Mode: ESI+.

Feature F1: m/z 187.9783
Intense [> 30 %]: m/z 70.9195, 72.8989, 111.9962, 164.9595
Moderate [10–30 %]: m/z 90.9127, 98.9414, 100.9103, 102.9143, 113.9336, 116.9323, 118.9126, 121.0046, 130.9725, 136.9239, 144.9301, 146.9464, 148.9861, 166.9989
Reads as inorganic or metal-containing ion. Estimated probability 0.80. tR 585 s.

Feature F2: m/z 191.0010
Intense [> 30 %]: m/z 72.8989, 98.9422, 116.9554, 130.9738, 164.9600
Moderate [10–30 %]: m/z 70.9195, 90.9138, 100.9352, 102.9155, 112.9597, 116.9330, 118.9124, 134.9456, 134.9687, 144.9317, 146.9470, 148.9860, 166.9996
Reads as inorganic or metal-containing ion. Estimated probability 0.80. tR 572 s.

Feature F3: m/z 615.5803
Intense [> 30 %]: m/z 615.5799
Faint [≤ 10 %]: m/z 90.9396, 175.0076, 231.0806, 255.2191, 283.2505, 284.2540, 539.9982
Tentative composition C38H76N2NaO2+. A better scan would help confirm this. tR 534 s.

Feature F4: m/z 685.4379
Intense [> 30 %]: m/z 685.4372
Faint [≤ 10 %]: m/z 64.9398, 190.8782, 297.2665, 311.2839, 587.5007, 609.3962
Tentative composition C37H67O7P2+. A better scan would help confirm this. tR 439 s.

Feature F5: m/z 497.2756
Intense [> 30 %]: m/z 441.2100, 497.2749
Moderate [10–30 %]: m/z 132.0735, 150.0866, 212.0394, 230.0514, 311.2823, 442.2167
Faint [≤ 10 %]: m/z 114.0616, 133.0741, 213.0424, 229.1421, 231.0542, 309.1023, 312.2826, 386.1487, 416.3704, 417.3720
Tentative composition C26H34N8NaO+. A better scan would help confirm this. tR 342 s.

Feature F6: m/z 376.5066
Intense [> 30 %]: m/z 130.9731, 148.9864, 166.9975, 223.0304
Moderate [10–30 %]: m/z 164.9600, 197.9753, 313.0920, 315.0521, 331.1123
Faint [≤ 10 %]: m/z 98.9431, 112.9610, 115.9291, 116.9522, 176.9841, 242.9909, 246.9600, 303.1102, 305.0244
Reads as inorganic or metal-containing ion. A better scan would help confirm this. Estimated probability 0.77. tR 576 s.

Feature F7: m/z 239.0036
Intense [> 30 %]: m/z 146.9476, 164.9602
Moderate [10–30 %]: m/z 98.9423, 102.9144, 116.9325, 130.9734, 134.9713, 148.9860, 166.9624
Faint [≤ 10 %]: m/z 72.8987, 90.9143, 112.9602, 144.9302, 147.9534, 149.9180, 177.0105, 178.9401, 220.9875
Reads as inorganic or metal-containing ion. Estimated probability 0.80. tR 592 s.

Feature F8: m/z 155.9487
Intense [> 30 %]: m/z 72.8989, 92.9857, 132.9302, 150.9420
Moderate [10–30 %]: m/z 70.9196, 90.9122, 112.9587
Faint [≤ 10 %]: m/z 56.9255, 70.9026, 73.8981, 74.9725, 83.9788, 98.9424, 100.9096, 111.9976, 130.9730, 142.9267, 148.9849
Reads as inorganic or metal-containing ion. Estimated probability 0.80. tR 573 s.

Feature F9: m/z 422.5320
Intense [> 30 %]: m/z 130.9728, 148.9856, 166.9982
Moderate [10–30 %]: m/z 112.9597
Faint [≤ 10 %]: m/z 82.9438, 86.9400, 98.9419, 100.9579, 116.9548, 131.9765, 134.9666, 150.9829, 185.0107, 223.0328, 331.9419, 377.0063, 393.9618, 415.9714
Reads as inorganic or metal-containing ion. Estimated probability 0.80. tR 581 s.

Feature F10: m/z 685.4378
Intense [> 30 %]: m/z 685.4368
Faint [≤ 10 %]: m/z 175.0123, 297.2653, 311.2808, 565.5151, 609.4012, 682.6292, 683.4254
The ion is C42H63NaO4P+. This ion alone may not settle the call. tR 494 s.

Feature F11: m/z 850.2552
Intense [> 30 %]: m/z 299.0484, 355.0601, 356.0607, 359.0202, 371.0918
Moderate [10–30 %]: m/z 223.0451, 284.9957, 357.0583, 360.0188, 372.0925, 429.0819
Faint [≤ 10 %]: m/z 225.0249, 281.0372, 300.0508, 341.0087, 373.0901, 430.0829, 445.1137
Tentative composition C42H44NO18+. This ion alone may not settle the call. Estimated probability 0.78. tR 458 s.
Peak formulas, by exact mass: 445.1137: C22H21O10+; 430.0829: C13H20NO15+; 429.0819: C21H17O10+; 371.0918: C23H15O5+; 360.0188: C12H10NO12+; 284.9957: C6H7NO12+•; 225.0249: C6H9O9+; 223.0451: C7H11O8+

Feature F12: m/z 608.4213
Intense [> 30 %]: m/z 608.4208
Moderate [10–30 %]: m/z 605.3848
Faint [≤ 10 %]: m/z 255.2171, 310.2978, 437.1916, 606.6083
Tentative composition C31H64NO6P2+. A better scan would help confirm this. tR 477 s.

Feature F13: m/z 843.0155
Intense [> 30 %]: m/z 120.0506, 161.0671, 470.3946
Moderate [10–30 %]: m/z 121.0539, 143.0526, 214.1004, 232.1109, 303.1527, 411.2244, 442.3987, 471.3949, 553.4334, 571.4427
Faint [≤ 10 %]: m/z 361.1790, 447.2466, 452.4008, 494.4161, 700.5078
Not annotated. tR 393 s.

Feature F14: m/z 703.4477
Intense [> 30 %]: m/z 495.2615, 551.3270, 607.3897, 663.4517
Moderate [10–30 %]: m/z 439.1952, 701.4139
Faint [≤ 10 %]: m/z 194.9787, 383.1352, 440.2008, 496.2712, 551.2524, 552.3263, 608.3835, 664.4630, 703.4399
Tentative composition C42H65NaO5P+. Estimated probability 0.87. tR 510 s.

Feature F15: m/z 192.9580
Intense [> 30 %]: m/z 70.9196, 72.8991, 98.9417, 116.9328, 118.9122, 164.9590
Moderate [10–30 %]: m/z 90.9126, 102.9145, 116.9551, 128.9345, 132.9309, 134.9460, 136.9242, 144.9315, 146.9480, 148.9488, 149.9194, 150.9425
Reads as inorganic or metal-containing ion. Estimated probability 0.80. tR 568 s.

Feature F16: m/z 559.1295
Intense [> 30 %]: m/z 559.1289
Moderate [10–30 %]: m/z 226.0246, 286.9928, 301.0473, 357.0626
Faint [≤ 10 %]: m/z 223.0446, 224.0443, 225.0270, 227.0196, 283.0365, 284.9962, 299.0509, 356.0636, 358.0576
Tentative composition C26H25ClN6NaO3S+. A better scan would help confirm this. Estimated probability 0.69. tR 373 s.
Chance of each structure for C26H25ClN6O3S [M+Na]+: N#CCCN(C1CCCC1)S(=O)(=O)c1ccc(Nc2ncc3c(n2)-c2ccc(Cl)cc2NC(=O)C3)cc1 8%; [C-]#[N+]CCN(C1CCCC1)S(=O)(=O)c1ccc(Nc2ncc3c(n2)-c2ccc(Cl)cc2NC(=O)C3)cc1 3%; none of these 89%
Peak formulas, by exact mass: 559.1289: C26H25ClN6NaO3S+ (precursor); 224.0443: C9H12ClNNaO2+

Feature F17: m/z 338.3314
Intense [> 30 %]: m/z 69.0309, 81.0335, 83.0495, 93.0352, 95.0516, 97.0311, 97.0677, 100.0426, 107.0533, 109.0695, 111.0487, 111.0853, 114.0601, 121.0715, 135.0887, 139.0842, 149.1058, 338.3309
Low-mass fragments fit 83.0495 C5H7O+, 81.0335 C5H5O+. tR 405 s.

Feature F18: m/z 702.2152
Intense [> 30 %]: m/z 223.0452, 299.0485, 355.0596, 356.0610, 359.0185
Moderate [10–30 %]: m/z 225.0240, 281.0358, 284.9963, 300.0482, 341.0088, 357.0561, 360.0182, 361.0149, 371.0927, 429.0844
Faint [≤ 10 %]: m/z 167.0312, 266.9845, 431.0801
Ranked ion formulas (unconfirmed): C32H36N3O15+ (93% of fragment height). tR 416 s.

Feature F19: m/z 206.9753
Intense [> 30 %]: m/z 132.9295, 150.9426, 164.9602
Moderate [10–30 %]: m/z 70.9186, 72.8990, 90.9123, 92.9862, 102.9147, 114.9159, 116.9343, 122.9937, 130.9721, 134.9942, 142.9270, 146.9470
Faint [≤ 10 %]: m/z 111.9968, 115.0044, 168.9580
Reads as inorganic or metal-containing ion. Estimated probability 0.80. tR 584 s.

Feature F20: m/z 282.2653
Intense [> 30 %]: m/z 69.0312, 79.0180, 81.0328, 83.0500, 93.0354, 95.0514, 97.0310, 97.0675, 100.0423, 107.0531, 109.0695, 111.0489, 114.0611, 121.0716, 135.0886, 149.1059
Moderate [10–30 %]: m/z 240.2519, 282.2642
Low-mass fragments fit 79.0180 C5H3O+. tR 358 s.

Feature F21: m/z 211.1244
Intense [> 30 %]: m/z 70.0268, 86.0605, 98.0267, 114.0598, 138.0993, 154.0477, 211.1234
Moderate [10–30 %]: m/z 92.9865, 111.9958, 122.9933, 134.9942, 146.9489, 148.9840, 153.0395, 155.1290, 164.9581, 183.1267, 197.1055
Unknown. tR 586 s.

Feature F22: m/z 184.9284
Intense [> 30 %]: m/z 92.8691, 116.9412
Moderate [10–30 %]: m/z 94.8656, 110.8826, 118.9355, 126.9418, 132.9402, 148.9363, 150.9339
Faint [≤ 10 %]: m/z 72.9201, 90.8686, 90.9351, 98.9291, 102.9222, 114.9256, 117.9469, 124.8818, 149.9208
Reads as inorganic or metal-containing ion. Estimated probability 0.80. tR 564 s.

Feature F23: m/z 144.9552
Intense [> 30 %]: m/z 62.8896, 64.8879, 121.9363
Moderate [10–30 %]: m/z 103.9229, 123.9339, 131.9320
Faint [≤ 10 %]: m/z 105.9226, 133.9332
Reads as inorganic or metal-containing ion. Estimated probability 0.80. tR 556 s.

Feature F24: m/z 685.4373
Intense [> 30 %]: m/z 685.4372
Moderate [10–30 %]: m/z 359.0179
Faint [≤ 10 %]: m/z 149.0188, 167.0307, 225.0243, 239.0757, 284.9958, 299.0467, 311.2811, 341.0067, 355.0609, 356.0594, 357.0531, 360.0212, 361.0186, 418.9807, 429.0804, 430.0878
Tentative composition C42H63NaO4P+. This ion alone may not settle the call. tR 529 s.

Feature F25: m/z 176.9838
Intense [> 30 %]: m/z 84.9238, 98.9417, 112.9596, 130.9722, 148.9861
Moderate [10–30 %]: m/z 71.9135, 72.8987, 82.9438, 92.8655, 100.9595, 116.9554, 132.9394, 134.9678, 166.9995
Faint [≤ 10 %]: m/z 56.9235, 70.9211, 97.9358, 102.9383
Reads as inorganic or metal-containing ion. Estimated probability 0.80. tR 570 s.

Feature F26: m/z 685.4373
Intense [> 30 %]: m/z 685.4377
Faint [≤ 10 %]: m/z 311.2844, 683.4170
The ion is C42H63NaO4P+. This ion alone may not settle the call. tR 495 s.

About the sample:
Source given for the study: Skin microbe isolates
MS platform: impact HD
Preparation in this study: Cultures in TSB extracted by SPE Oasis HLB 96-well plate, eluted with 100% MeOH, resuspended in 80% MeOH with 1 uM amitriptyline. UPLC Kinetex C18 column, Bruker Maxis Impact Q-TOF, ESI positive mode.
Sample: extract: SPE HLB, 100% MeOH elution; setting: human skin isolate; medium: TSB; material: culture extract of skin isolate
Title: Human Skin Microbiome Isolates
